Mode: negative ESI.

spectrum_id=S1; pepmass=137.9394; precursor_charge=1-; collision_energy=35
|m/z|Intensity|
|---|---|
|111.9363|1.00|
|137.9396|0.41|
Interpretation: Reads as inorganic or metal-containing ion. RT 8 s.

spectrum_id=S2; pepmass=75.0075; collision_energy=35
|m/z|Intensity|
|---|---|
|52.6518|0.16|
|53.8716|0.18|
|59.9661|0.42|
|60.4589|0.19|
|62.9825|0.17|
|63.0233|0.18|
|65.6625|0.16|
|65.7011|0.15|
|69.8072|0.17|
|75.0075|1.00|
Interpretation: Reads as inorganic or metal-containing ion. RT 175 s.

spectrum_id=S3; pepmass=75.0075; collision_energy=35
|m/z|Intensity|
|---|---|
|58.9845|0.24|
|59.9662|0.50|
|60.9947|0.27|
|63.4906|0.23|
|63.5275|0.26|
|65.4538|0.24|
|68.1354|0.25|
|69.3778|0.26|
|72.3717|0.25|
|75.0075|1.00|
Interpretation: Reads as inorganic or metal-containing ion. RT 258 s.

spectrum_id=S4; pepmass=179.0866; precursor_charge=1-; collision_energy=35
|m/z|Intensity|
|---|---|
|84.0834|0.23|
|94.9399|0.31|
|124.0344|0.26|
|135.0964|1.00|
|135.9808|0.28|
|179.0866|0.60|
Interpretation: Ion formula probably C14H11-. RT 259 s.

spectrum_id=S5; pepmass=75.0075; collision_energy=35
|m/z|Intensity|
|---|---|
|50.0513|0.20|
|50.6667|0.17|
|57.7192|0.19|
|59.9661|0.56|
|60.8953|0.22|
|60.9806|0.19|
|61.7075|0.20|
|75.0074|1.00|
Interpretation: Reads as inorganic or metal-containing ion. RT 321 s.

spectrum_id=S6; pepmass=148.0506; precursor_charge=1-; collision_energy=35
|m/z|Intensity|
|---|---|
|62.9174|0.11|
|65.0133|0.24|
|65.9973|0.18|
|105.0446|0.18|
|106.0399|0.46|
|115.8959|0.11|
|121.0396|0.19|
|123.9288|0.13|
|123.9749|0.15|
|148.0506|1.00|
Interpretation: Precursor loses HCN to 121.0396, C2H2O to 106.0399, HNCO to 105.0446. No formula scored well. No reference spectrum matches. RT 472 s.

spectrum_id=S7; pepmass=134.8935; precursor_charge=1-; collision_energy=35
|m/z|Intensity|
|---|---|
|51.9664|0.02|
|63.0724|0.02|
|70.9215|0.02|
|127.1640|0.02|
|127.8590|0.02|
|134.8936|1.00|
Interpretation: Reads as inorganic or metal-containing ion. The spectrum may be mixed. RT 889 s.

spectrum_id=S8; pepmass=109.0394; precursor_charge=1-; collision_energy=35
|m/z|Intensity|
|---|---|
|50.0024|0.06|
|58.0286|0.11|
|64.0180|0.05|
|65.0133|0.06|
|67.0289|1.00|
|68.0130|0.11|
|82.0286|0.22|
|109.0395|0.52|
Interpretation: Precursor loses HCN to 82.0286, C2H2O to 67.0289. No formula scored well. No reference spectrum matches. RT 1250 s.

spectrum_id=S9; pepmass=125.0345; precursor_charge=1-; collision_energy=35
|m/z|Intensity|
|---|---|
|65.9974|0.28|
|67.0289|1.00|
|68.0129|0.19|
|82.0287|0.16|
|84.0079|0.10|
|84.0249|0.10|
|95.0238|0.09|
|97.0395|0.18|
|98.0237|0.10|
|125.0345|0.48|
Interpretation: Precursor loses HCN to 98.0237, CO to 97.0395, HNCO to 82.0287. No formula scored well. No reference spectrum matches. RT 1422 s.

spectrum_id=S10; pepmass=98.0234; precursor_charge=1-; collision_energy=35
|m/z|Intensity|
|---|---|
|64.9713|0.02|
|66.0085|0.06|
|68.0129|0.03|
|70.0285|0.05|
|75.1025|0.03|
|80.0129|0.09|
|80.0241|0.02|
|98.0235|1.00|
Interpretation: Precursor loses H2O to 80.0129, CO to 70.0285, CH2O to 68.0129. No formula scored well. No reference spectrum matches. RT 1428 s.

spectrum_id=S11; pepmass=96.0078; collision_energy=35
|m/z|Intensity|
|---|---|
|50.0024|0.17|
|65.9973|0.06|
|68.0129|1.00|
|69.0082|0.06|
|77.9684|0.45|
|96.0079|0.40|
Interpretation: Precursor loses CO to 68.0129, CH2O2 to 50.0024. No formula scored well. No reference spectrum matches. RT 1439 s.

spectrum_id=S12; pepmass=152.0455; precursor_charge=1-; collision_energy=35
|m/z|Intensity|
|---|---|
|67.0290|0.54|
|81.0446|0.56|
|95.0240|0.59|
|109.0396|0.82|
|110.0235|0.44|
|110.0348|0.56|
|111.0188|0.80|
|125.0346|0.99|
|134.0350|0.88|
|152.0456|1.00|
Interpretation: Ion formula probably C6H6N3O2-. RT 1466 s.

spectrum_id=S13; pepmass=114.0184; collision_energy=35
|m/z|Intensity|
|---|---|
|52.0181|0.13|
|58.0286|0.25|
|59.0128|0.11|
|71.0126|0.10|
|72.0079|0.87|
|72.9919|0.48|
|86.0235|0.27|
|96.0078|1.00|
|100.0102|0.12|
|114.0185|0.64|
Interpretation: Precursor loses H2O to 96.0078, CO to 86.0235, C2H2O to 72.0079. No formula scored well. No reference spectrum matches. RT 1479 s.

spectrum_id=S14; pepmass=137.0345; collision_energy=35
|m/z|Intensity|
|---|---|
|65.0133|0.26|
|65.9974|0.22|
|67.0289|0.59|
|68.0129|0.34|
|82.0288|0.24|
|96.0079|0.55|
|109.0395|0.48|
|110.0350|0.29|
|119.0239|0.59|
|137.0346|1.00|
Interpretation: Possibly a dimer of the ion at 68.0129. Precursor loses H2O to 119.0239, CO to 109.0395. No formula scored well. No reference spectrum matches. RT 1486 s.

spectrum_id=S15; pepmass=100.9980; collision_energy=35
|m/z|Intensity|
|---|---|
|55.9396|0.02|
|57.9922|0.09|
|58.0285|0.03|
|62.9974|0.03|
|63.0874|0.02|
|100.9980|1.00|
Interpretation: Precursor loses HNCO to 57.9922, C2H7N to 55.9396. No formula scored well. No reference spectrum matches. RT 1498 s.

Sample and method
Mass spectrometer: Q Exactive
Sample metadata: method: HILIC negative mode; run type: pooled QC; chromatography: HILIC; SeQuant ZIC- pHILIC (150 x 2.1mm,5um); material: Bacterial cells
Dataset: Homarine catabolism: Ruegeria pomeroyi DSS-3 comparative metabolomics under homarine and glucose supported growth
Repository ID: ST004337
